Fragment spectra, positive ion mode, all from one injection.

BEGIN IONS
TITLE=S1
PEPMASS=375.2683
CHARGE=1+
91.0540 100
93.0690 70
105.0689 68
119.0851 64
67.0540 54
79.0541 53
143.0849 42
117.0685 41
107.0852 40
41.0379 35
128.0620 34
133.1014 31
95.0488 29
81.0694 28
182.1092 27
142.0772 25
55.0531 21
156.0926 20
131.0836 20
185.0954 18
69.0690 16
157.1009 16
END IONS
Tentative composition C27H35O+. A better scan would help confirm this. Elutes at 4.0 min.
Chance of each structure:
  3-hydroxy-10'-apo-alpha-carotenal, CC(C=CC=O)=CC=CC=C(C)C=CC=C(C)C=CC1C(C)=CC(O)CC1(C)C as [M+H-H2O]+ 0.08
  CC(C=CC=O)=CC=CC=C(C)C=CC=C(C)C=CC1C(C)=CC=CC1(C)C as [M+H]+ (in silico) 0.05
  none of these 0.87

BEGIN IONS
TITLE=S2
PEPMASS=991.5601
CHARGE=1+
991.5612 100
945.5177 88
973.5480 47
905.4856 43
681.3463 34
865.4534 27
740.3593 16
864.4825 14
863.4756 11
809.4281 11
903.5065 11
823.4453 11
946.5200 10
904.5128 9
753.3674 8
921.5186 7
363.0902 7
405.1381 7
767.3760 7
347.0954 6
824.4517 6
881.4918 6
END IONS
Mass differences fit H2O to 973.5480, C2H6O to 945.5177. No formula scored well. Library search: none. Elutes at 4.1 min.

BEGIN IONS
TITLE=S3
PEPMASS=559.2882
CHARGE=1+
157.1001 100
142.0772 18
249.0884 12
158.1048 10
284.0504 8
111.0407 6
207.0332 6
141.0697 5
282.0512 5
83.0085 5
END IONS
Low-mass fragments fit 157.1001 C12H13+, 141.0697 C11H9+. No formula scored well. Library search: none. Elutes at 3.9 min.

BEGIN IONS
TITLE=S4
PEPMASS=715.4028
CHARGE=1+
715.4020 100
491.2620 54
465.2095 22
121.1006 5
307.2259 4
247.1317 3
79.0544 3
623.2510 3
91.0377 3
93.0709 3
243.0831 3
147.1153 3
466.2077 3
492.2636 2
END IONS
Ion C38H60NaO11+, likely [M+Na]+ of C38H60O11; structure open. Elutes at 3.6 min.

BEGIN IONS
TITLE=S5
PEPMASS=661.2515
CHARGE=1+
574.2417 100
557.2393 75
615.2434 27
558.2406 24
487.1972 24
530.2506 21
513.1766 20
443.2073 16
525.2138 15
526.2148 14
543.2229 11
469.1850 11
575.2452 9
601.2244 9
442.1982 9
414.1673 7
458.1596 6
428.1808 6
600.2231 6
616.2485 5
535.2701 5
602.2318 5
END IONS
Mass differences fit CH2O2 to 615.2434. Main product ions: 615.2434 C33H35N4O8+, 530.2506 C32H36NO6+. Tentative composition C34H37N4O10+. Elutes at 3.8 min.
Chance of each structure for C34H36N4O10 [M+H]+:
  Cc1c2[nH]c(c1CCC(=O)O)C=c1[nH]c(c(C)c1CCC(=O)O)=CC1=C(O)C(C)(CC(=O)O)C(=CC3=NC(=C2)C(C)(CC(=O)O)C3=O)N1 0.49
  none of these 0.51

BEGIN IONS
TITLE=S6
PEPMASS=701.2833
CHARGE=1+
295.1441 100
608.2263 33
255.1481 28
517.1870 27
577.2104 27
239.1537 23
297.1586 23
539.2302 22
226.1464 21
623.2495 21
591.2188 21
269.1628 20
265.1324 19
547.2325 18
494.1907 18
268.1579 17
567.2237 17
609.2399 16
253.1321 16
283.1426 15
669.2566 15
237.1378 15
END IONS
Mass differences fit CH4O to 669.2566, C6H10O5 to 539.2302. No formula scored well. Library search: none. Elutes at 3.9 min.

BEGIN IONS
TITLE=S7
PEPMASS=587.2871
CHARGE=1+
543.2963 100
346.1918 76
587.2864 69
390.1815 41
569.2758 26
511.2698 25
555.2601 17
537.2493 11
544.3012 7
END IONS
Mass differences fit H2O to 569.2758, CH4O to 555.2601, CO2 to 543.2963. Fragment formulas: 569.2758 C33H37N4O5+, 555.2601 C32H35N4O5+, 543.2963 C32H39N4O4+, 537.2493 C32H33N4O4+, 511.2698 C31H35N4O3+. Ion C33H39N4O6+, likely [M+H]+ of C33H38N4O6; structure open. Elutes at 4.0 min.

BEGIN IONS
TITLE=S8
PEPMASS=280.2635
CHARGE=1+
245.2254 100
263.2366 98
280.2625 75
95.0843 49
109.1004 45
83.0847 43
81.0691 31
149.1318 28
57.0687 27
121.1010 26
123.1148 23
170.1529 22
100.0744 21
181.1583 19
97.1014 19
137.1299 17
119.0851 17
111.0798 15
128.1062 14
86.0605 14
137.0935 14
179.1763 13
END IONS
Mass differences fit NH3 to 263.2366, H2O + NH3 to 245.2254. Fragments: 263.2366 C18H31O+, 245.2254 C18H29+, 109.1004 C8H13+, 95.0843 C7H11+. A weak lead: FA 18:2 amide, C18H33NO, [M+H]+. Elutes at 3.9 min.

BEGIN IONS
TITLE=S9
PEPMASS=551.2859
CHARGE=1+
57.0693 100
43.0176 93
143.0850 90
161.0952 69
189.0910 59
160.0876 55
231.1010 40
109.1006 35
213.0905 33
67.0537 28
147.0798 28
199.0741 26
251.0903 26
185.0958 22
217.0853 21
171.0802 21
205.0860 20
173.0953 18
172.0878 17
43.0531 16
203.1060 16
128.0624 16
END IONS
Peaks explained: 57.0693 C4H9+, 43.0176 C2H3O+. Tentative composition C29H43O10+. Elutes at 4.2 min.

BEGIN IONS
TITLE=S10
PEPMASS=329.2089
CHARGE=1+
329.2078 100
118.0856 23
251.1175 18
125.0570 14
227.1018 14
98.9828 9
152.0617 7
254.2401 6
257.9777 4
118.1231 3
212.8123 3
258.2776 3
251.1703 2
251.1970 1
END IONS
Composition C19H30NaO3+; not identified further. This ion alone may not settle the call. Elutes at 3.9 min.

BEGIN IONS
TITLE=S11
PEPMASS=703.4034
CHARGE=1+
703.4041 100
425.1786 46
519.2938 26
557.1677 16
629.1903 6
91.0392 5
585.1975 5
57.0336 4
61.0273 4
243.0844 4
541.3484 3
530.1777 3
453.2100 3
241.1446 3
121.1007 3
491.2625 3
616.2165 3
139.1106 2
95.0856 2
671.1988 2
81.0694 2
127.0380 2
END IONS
Peaks explained: 91.0392 C3H7O3+, 61.0273 C2H5O2+, 57.0336 C3H5O+. Tentative composition C37H60NaO11+. Elutes at 3.6 min.

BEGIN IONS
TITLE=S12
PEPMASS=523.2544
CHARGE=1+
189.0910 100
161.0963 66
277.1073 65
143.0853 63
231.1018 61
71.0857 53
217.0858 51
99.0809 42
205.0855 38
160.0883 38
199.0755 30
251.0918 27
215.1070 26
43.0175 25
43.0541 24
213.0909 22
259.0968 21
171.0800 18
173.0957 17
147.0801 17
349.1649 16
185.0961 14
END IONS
Fragment formulas: 189.0910 C12H13O2+, 161.0963 C11H13O+. Ion C27H39O10+, likely [M+H]+ of C27H38O10; structure open. Elutes at 3.6 min.

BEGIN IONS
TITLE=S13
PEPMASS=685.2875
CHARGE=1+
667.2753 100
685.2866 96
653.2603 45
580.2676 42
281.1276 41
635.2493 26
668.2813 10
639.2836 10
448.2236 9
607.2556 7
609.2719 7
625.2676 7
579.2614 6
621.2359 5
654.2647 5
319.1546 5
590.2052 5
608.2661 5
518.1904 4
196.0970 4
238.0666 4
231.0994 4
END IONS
Mass differences fit H2O to 667.2753, CH4O to 653.2603, CH2O2 to 639.2836. Fragments: 667.2753 C37H39N4O8+, 653.2603 C36H37N4O8+. Ion C37H41N4O9+, likely [M+H]+ of C37H40N4O9; structure open. Elutes at 4.0 min.

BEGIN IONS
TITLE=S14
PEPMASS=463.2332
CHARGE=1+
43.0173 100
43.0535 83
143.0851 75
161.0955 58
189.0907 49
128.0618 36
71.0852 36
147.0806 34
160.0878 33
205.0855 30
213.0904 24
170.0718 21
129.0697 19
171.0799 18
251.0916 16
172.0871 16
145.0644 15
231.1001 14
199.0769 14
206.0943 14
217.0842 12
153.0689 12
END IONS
Tentative composition C25H35O8+. A better scan would help confirm this. Elutes at 3.6 min.

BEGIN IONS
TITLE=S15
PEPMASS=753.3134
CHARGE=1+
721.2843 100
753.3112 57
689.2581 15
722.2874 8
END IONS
Mass differences fit CH4O to 721.2843. Ion C39H46N4NaO10+, likely [M+Na]+ of C39H46N4O10; structure open. This ion alone may not settle the call. Elutes at 4.0 min.

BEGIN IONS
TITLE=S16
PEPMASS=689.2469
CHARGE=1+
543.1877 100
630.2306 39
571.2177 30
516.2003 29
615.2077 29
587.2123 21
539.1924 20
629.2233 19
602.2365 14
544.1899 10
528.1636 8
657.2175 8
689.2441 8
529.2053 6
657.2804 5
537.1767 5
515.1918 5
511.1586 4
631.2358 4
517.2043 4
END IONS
Mass differences fit C2H4O2 to 629.2233, C6H10O4 to 543.1877. Tentative formulas, best first: C34H41O15+ 0.21. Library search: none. Elutes at 4.3 min.

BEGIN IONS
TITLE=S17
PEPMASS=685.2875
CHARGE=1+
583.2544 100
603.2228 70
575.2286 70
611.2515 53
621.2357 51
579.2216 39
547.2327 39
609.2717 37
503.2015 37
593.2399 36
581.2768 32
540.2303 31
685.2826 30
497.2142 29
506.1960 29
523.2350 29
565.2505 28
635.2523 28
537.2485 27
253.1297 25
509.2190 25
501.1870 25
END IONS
Mass differences fit C6H10O5 to 523.2350. No formula scored well. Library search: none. Elutes at 3.7 min.

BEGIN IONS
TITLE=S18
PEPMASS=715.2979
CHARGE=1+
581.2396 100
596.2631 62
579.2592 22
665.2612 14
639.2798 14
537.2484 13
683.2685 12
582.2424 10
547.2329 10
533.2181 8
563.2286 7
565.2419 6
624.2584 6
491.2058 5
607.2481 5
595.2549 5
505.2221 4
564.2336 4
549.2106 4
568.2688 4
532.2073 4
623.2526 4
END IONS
Mass differences fit CH4O to 683.2685. Assigned ions: 665.2612 C37H37N4O8+, 596.2631 C36H38NO7+. Ion C38H43N4O10+, likely [M+H]+ of C38H42N4O10; structure open. Class: Tetrapyrroles and derivatives. Elutes at 4.1 min.
Chance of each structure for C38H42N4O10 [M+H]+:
  COC(=O)CCc1c(C)c2cc3nc(cc4nc(cc5[nH]c(cc1[nH]2)c(CCC(=O)OC)c5C)C(C)(CC(=O)OC)C4=O)C(C)(CC(=O)OC)C3=O 0.15
  COC(=O)CCc1c(CC(=O)OC)c2cc3nc(cc4nc(cc5[nH]c(cc1[nH]2)c(CCC(=O)OC)c5CC(=O)OC)C(C)(C)C4=O)C(C)(C)C3=O 0.05
  COC(=O)CCc1c(CC(=O)OC)c2cc3nc(cc4nc(cc5[nH]c(cc1[nH]2)c(CCC(=O)OC)c5CC(=O)OC)C(C)(C)C4=O)C(=O)C3(C)C 0.05
  none of these 0.75

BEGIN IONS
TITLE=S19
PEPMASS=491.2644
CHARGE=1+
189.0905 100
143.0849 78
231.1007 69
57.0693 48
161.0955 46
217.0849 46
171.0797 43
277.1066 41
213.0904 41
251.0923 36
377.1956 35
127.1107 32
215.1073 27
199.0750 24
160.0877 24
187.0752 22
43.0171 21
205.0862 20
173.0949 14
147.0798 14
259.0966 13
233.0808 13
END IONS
Ion C27H39O8+, likely [M+H]+ of C27H38O8; structure open. A better scan would help confirm this. Elutes at 4.3 min.

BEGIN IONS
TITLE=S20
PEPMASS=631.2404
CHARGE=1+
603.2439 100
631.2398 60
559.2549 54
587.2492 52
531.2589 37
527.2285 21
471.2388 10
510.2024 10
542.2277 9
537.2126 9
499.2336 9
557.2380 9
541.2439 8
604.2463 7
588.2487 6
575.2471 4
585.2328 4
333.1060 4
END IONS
Mass differences fit CO to 603.2439, CO2 to 587.2492. No formula scored well. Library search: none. Elutes at 3.8 min.

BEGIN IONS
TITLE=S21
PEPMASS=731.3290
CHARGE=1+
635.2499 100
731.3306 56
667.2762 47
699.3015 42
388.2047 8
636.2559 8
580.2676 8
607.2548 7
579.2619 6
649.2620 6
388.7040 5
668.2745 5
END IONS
Mass differences fit CH4O to 699.3015. Ion C39H47N4O10+, likely [M+H]+ of C39H46N4O10; structure open. Elutes at 3.7 min.

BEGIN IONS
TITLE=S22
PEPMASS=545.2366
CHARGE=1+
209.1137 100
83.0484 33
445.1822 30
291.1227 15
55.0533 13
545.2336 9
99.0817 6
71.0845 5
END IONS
Peaks explained: 209.1137 C10H18NaO3+, 83.0484 C5H7O+. [M+Na]+ of C27H38O10, probably Neohelmanthicin C, CC=C(C)C(=O)OC(c1cc(OC)c2c(c1)OCO2)C(C)OC(=O)C(C)(O)C(C)OC(=O)CCCCC. Class: Benzodioxoles. Elutes at 3.8 min.
Chance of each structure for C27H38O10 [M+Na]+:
  Neohelmanthicin C, CC=C(C)C(=O)OC(c1cc(OC)c2c(c1)OCO2)C(C)OC(=O)C(C)(O)C(C)OC(=O)CCCCC 0.73
  none of these 0.27

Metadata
Sample origin: Thapsia garganica
Preparation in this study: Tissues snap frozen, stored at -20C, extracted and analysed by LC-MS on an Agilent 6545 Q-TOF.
Title: Thapsia Chemical Defense
